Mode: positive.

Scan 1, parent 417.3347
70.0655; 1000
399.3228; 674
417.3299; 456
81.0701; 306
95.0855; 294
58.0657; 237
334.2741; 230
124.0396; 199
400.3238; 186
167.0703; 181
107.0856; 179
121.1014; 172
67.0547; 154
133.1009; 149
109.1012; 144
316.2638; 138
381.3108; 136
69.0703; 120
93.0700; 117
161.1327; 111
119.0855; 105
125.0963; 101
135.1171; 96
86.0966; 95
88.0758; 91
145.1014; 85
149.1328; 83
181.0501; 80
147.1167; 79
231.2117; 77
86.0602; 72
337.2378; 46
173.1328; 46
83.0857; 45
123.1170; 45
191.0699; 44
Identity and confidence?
Losses from the precursor: H2O to 399.3228. Candidate ion formulas, none certain: C22H45N2O5+ (95% of fragment height). Top candidate: [M+H]+ of C22H44N2O5. Assuming C22H45N2O5+: main product ions: 399.3228 C22H43N2O4+, 381.3108 C22H41N2O3+, 334.2741 C21H36NO2+, 316.2638 C21H34NO+, 191.0699 C11H11O3+, 181.0501 C9H9O4+, 173.1328 C13H17+, 167.0703 C9H11O3+, 161.1327 C12H17+, 149.1328 C11H17+, 147.1167 C11H15+, 145.1014 C11H13+, 135.1171 C10H15+, 133.1009 C10H13+, 125.0963 C8H13O+, 124.0396 C6H6NO2+, 123.1170 C9H15+, 119.0855 C9H11+, 109.1012 C8H13+, 107.0856 C8H11+, 95.0855 C7H11+, 93.0700 C7H9+, 88.0758 C4H10NO+, 86.0966 C5H12N+, 86.0602 C4H8NO+, 83.0857 C6H11+, 81.0701 C6H9+, 70.0655 C4H8N+, 69.0703 C5H9+, 67.0547 C5H7+, 58.0657 C3H8N+. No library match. RT 219 s.

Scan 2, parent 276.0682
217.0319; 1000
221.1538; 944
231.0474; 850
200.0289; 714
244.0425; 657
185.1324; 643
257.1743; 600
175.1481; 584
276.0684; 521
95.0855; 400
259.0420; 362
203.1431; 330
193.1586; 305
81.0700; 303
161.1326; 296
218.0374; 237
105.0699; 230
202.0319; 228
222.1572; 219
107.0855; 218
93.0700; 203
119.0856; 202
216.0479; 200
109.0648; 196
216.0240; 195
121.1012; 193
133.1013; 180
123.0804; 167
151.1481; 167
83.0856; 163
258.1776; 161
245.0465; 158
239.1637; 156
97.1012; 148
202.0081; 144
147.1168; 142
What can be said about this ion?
Ion formula probably C14H14NO3S+. A better scan would help confirm this. RT 218 s.

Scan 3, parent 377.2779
359.2696; 1000 C22H35N2O2+ (H2O lost)
358.2731; 667
72.0811; 650 C4H10N+
377.2805; 560 precursor
278.1145; 412
136.0619; 362
342.2433; 356 C22H32NO2+ (H2O + NH3 lost)
263.0909; 344
95.0855; 321 C7H11+
121.1011; 276
81.0701; 270 C6H9+
107.0855; 270 C8H11+
93.0699; 261 C7H9+
109.0649; 229 C7H9O+
360.2725; 225
109.1011; 221 C8H13+
67.0546; 182 C5H7+
119.0857; 173 C9H11+
147.1174; 161 C11H15+
271.1689; 146
147.0805; 144 C10H11O+
105.0700; 140 C8H9+
151.0756; 134 C9H11O2+
343.2463; 132
356.2662; 131
133.1014; 130 C10H13+
159.1169; 129 C12H15+
243.1741; 121 C17H23O+
79.0545; 121 C6H7+
135.0804; 116 C9H11O+
253.1588; 115
69.0702; 114 C5H9+
131.0855; 113 C10H11+
222.0526; 109
201.0907; 105 C13H13O2+
91.0542; 104 C7H7+
Best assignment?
Likely formula C22H36N2O3 ([M+H]+, ion C22H37N2O3+). A better scan would help confirm this. RT 221 s.

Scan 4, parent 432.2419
146.0271; 1000 C5H8NO2S+
293.2107; 802 C18H29O3+
228.1056; 644 C11H18NO2S+
414.2313; 374 C21H36NO5S+ (H2O lost)
81.0701; 248 C6H9+
432.2390; 221 precursor
109.1014; 218 C8H13+
95.0854; 215 C7H11+
100.0216; 205 C4H6NS+
107.0855; 199 C8H11+
294.2143; 192
118.0861; 166 C5H12NO2+
69.0703; 159 C5H9+
120.0656; 157 C4H10NO3+
125.0961; 153 C8H13O+
93.0700; 150 C7H9+
121.1013; 142
216.1055; 141 C10H18NO2S+
147.1171; 136 C11H15+
396.2216; 136 C21H34NO4S+ (2 H2O lost)
67.0546; 130 C5H7+
133.1010; 125 C10H13+
161.1329; 122 C12H17+
173.1170; 118 C9H17O3+
244.1371; 117 C12H22NO2S+
135.1168; 116 C10H15+
105.0701; 111 C8H9+
97.1012; 110 C7H13+
415.3204; 108
145.1013; 99 C11H13+
182.1003; 99 C10H16NS+
159.1166; 93 C12H15+
83.0857; 92 C6H11+
70.0656; 88 C4H8N+
201.0943; 88 C10H17O2S+
173.1324; 83 C13H17+
Identity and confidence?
Likely formula C21H37NO6S ([M+H]+, ion C21H38NO6S+). A better scan would help confirm this. RT 219 s.

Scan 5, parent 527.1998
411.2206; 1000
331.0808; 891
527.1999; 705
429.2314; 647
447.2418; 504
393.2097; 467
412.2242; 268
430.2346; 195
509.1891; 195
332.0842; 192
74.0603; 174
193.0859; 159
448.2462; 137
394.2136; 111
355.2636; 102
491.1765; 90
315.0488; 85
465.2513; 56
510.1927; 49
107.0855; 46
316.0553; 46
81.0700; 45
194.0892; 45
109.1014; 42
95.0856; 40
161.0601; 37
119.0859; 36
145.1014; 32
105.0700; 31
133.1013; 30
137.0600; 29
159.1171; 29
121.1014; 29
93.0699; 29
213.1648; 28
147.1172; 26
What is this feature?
Losses from the precursor: H2O to 509.1891, SO3 to 447.2418. Low-mass fragments fit 74.0603 C3H8NO+. Candidate ion formulas, none certain: C23H35N4O6S2+ (95% of fragment height). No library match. RT 222 s.

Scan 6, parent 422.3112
277.2159; 1000 C18H29O2+
81.0701; 769 C6H9+
173.1174; 592 C9H17O3+
189.1122; 586 C9H17O4+
195.1378; 575 C12H19O2+
125.0961; 556 C8H13O+
123.1168; 497 C9H15+
159.1168; 473 C12H15+
67.0546; 448 C5H7+
99.0805; 442 C6H11O+
177.1273; 438 C12H17O+
161.1325; 374 C12H17+
95.0856; 351 C7H11+
179.1430; 348 C12H19O+
149.1327; 339 C11H17+
151.1116; 337 C10H15O+
93.0700; 335 C7H9+
97.1012; 325 C7H13+
71.0858; 317 C5H11+
109.1012; 316 C8H13+
269.1745; 311
107.0856; 299 C8H11+
135.1168; 276 C10H15+
133.1011; 272 C10H13+
103.0390; 259 C4H7O3+
83.0857; 250 C6H11+
155.1068; 232 C9H15O2+
278.2186; 212
121.1012; 197
295.2263; 196 C18H31O3+
215.1633; 195 C12H23O3+
369.2395; 189
119.0856; 186 C9H11+
105.0700; 167 C8H9+
69.0702; 165 C5H9+
57.0340; 165 C3H5O+
Which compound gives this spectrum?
Probably MG 18:1;O3, C21H40O7, as [M+NH4]+. RT 224 s.

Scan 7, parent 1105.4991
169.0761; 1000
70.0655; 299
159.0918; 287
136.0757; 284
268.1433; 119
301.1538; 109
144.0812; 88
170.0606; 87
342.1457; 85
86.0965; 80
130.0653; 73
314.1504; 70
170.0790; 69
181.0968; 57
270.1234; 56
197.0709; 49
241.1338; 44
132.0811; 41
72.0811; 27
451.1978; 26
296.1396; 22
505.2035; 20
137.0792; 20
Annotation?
Low-mass fragments fit 144.0812 C10H10N+, 130.0653 C9H8N+, 86.0965 C5H12N+, 70.0655 C4H8N+. Commonly read as 70.0655 (proline immonium), though other structures fit. No formula scored well. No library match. RT 220 s.

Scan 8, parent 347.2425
293.2106; 1000 C18H29O3+ (3 H2O lost)
275.2001; 724 C18H27O2+ (H8O4 lost)
81.0700; 222 C6H9+
294.2138; 217
95.0855; 192 C7H11+
121.1012; 178
276.2036; 170
109.1012; 144 C8H13+
133.1012; 141 C10H13+
67.0546; 120 C5H7+
93.0699; 117 C7H9+
153.0911; 114 C9H13O2+
107.0855; 114 C8H11+
147.1169; 112 C11H15+
257.1898; 108 C18H25O+ (H10O5 lost)
167.1068; 106 C10H15O2+
159.1168; 95 C12H15+
311.2209; 95 C18H31O4+ (2 H2O lost)
145.1012; 93 C11H13+
135.1167; 86 C10H15+
149.0962; 85 C10H13O+
131.0855; 80 C10H11+
265.2160; 78 C17H29O2+ (CH6O4 lost)
119.0855; 78 C9H11+
247.2054; 67 C17H27O+
239.1792; 66
83.0857; 65 C6H11+
173.1172; 65 C9H17O3+
105.0699; 62 C8H9+
79.0544; 61 C6H7+
91.0542; 61 C7H7+
69.0702; 60 C5H9+
173.1326; 60 C13H17+
177.1274; 58 C12H17O+
123.1168; 57 C9H15+
97.1012; 56 C7H13+
Which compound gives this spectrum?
Likely formula C18H34O6 ([M+H]+, ion C18H35O6+). Class: Fatty Acyls. RT 221 s.
Chance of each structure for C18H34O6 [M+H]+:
  Phloionic acid, O=C(O)CCCCCCCC(O)C(O)CCCCCCCC(=O)O: 30%
  not listed: 70%

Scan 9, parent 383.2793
74.0716; 1000
383.2784; 665 precursor
293.2105; 281 C18H29O3+ (C4H10O2 lost)
250.1118; 219
139.1118; 157 C9H15O+
182.0496; 116
155.1066; 99 C9H15O2+
109.1013; 97 C8H13+
72.0810; 88
173.1175; 81 C9H17O3+
167.1071; 71 C10H15O2+
311.2213; 67 C18H31O4+ (C4H8O lost)
165.1278; 63 C11H17O+
95.0856; 62 C7H11+
144.0808; 62
275.2003; 61
347.3055; 61
81.0701; 59 C6H9+
99.0806; 58 C6H11O+
93.0700; 57 C7H9+
365.3170; 57
151.1120; 54 C10H15O+
194.0501; 54
133.1013; 51 C10H13+
330.2794; 44
159.1169; 43 C12H15+
67.0547; 41 C5H7+
147.1166; 41 C11H15+
195.1384; 40 C12H19O2+
107.0857; 38
57.0452; 38
365.2704; 37
69.0703; 36
349.2022; 36
125.0956; 33
331.1906; 31
Best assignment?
Ion formula probably C22H39O5+. A better scan would help confirm this. RT 220 s.

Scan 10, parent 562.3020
429.3000; 1000
122.0271; 428
411.2895; 389
430.3034; 375
74.0969; 294
81.0700; 271 C6H9+
95.0857; 251 C7H11+
107.0856; 206 C8H11+
393.2776; 200
123.0443; 196 C7H7O2+
116.0704; 187
109.1012; 123 C8H13+
159.1170; 117 C12H15+
412.2953; 110
177.0549; 108 C10H9O3+
149.0598; 107 C9H9O2+
161.1329; 95 C12H17+
119.0856; 94 C9H11+
72.0811; 94
173.1329; 89 C13H17+
125.0964; 80 C8H13O+
167.0702; 77 C9H11O3+
86.0966; 76
109.0649; 76 C7H9O+
187.1470; 75 C14H19+
145.1013; 73 C11H13+
251.1807; 70 C19H23+
219.1365; 68 C14H19O2+
133.1014; 67 C10H13+
84.0807; 65
126.0221; 65
157.1009; 63 C12H13+
441.3392; 63
105.0701; 61 C8H9+
149.0965; 58 C10H13O+
121.1011; 58
What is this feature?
Ion formula probably C27H48NO9S+. Class: Steroids and steroid derivatives. A better scan would help confirm this. RT 220 s.

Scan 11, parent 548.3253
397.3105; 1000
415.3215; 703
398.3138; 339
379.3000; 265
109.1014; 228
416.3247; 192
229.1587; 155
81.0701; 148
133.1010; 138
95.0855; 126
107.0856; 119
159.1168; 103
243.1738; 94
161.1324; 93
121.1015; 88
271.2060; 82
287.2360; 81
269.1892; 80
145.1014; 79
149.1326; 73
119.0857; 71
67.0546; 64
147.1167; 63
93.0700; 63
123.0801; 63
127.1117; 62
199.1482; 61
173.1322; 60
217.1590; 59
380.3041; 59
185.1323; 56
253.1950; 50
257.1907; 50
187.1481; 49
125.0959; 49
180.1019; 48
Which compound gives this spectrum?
Likely formula C27H46O8S ([M+NH4]+, ion C27H50NO8S+). RT 219 s.

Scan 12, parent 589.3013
464.2178; 1000 C26H30N3O5+
465.2238; 728 C26H31N3O5+•
346.1914; 407 C22H24N3O+
348.2071; 384 C22H26N3O+
589.3018; 309 precursor
406.2118; 242 C24H28N3O3+
333.1833; 210
466.2305; 197 C26H32N3O5+
421.2358; 161
392.1966; 153 C23H26N3O3+
299.1382; 130 C17H19N2O3+
347.1946; 109
349.2101; 106
405.2047; 88
301.1537; 64 C17H21N2O3+
407.2155; 63
447.2147; 61 C28H31O5+
334.1861; 45
422.2398; 41
393.1994; 40
121.0887; 29
297.1228; 29
211.1227; 27
300.1419; 26
404.1974; 21
122.0269; 21
448.2179; 20
Which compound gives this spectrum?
Likely formula C33H40N4O6 ([M+H]+, ion C33H41N4O6+). Class: Tetrapyrroles and derivatives. RT 222 s.
Chance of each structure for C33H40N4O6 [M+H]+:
  CC=C1C(=CC2=NC(=Cc3[nH]c(CC4NC(=O)C(CC)=C4C)c(C)c3CCC(=O)O)C(CCC(=O)O)=C2C)NC(=O)C1C (in silico): 10%
  not listed: 90%

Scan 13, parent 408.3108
355.2634; 1000 C24H35O2+ (2 H2O + NH3 lost)
373.2738; 283 C24H37O3+ (H2O + NH3 lost)
356.2665; 282
374.2775; 93
213.1638; 90 C16H21+
159.1169; 70 C12H15+
337.2523; 54 C24H33O+ (H9NO3 lost)
145.1012; 53 C11H13+
107.0855; 48 C8H11+
241.1949; 47
81.0700; 45 C6H9+
199.1482; 44 C15H19+
227.1795; 43
319.2416; 42 C24H31+ (H11NO4 lost)
133.1012; 39
105.0698; 39
313.2156; 37
95.0855; 36
119.0855; 36
147.1168; 35
245.1536; 35
261.1844; 33
247.1691; 28
121.1012; 28
93.0699; 26
185.1325; 26
161.1327; 26
131.0854; 26
215.1797; 25
201.1638; 24
173.1326; 23
109.1013; 23
101.0597; 22
211.1480; 22
209.1329; 22
255.2101; 21
Identity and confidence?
[M+NH4]+ of C24H38O4; a weak lead is 7alpha-hydroxy-3-oxo-5beta-cholan-24-oate, CC(CCC(=O)O)C1CCC2C3C(O)CC4CC(=O)CCC4(C)C3CCC12C or something close to it. Class: Steroids and steroid derivatives. RT 222 s.
Chance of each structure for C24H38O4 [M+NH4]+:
  Apocholic acid, CC(CCC(=O)O)C1CCC2=C3CCC4CC(O)CCC4(C)C3CC(O)C21C: 30%
  7alpha-hydroxy-3-oxo-5beta-cholan-24-oate, CC(CCC(=O)O)C1CCC2C3C(O)CC4CC(=O)CCC4(C)C3CCC12C: 12%
  not listed: 58%

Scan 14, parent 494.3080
312.1953; 1000 C17H28O5+•
376.2113; 550 C21H30NO5+
330.2063; 541 C20H28NO3+
287.1642; 371 C18H23O3+
95.0855; 356 C7H11+
182.0813; 348 C9H12NO3+
81.0700; 341 C6H9+
151.1117; 297 C10H15O+
109.1012; 282 C8H13+
245.1539; 271 C16H21O2+
136.0755; 271 C8H10NO+
313.1794; 263
165.0547; 255 C9H9O3+
159.1170; 237 C12H15+
93.0698; 225 C7H9+
121.1009; 223
133.1010; 219 C10H13+
147.1171; 212 C11H15+
134.0600; 207 C8H8NO+
107.0855; 206 C8H11+
304.1888; 199
99.0803; 197 C6H11O+
105.0703; 185 C8H9+
119.0857; 183 C9H11+
277.2154; 182 C18H29O2+
67.0547; 180 C5H7+
161.1329; 179 C12H17+
163.1118; 178 C11H15O+
135.1165; 170 C10H15+
71.0859; 160 C5H11+
377.2150; 160
412.2851; 158 C26H38NO3+ (CH6O4 lost)
258.1851; 155 C17H24NO+
331.2092; 146
149.1326; 145 C11H17+
267.1740; 138 C19H23O+
Identity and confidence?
Likely formula C27H43NO7 ([M+H]+, ion C27H44NO7+). RT 217 s.

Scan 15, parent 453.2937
173.1326; 1000 C13H17+
145.1013; 924 C11H13+
110.0713; 708
131.0855; 587 C10H11+
159.1166; 539 C12H15+
95.0855; 519 C7H11+
119.0857; 462 C9H11+
81.0701; 459 C6H9+
199.1474; 454 C15H19+
187.1479; 428 C14H19+
107.0858; 427 C8H11+
156.0768; 423
133.1012; 406 C10H13+
175.1475; 400 C13H19+
105.0699; 390 C8H9+
453.2995; 364 precursor
147.1170; 348 C11H15+
84.0808; 334 C5H10N+
161.1324; 328 C12H17+
109.1013; 324 C8H13+
121.1011; 304
171.1174; 284 C13H15+
135.1170; 250 C10H15+
185.1327; 248 C14H17+
157.1016; 245 C12H13+
83.0858; 238 C6H11+
70.0654; 223 C4H8N+
161.0955; 135 C11H13O+
67.0546; 132 C5H7+
93.0699; 130 C7H9+
201.1274; 124 C14H17O+
205.1225; 123 C13H17O2+
86.0969; 123 C5H12N+
143.0854; 123 C11H11+
109.0648; 121 C7H9O+
174.1357; 119
Best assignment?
Ion formula probably C24H41N2O6+. This ion alone may not settle the call. RT 217 s.

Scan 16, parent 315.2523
279.2315; 1000 C18H31O2+ (2 H2O lost)
95.0856; 690 C7H11+
81.0701; 659 C6H9+
109.1013; 465 C8H13+
67.0546; 345 C5H7+
261.2212; 315 C18H29O+ (3 H2O lost)
269.1895; 271
121.1013; 255
123.1168; 246 C9H15+
280.2346; 220
135.1166; 202 C10H15+
93.0700; 201 C7H9+
69.0702; 199 C5H9+
83.0856; 172 C6H11+
107.0856; 159 C8H11+
147.1166; 150 C11H15+
251.1796; 143
297.2416; 142 C18H33O3+ (H2O lost)
133.1012; 142 C10H13+
243.2108; 138 C18H27+ (H8O4 lost)
145.1011; 127 C11H13+
161.1324; 118 C12H17+
149.1326; 113 C11H17+
97.1012; 108 C7H13+
119.0860; 107 C9H11+
137.1328; 100 C10H17+
297.1847; 100
55.0548; 95 C4H7+
173.1326; 92 C13H17+
105.0700; 82 C8H9+
195.1167; 79
187.1479; 78
79.0544; 76 C6H7+
159.1170; 76 C12H15+
71.0495; 69 C4H7O+
96.0889; 68
Which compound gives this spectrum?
A weak lead: FA 18:1;O2, C18H34O4, [M+H]+. RT 225 s.

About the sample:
Source: Mus musculus
Mass spectrometer: Q Exactive
Preparation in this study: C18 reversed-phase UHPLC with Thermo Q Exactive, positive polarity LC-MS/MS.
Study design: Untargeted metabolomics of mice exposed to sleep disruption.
Strain: C57BL/6N
Treatment: sleep disruption (group not specified)
Method: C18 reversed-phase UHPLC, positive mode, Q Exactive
Data set: ONR MouseStudy
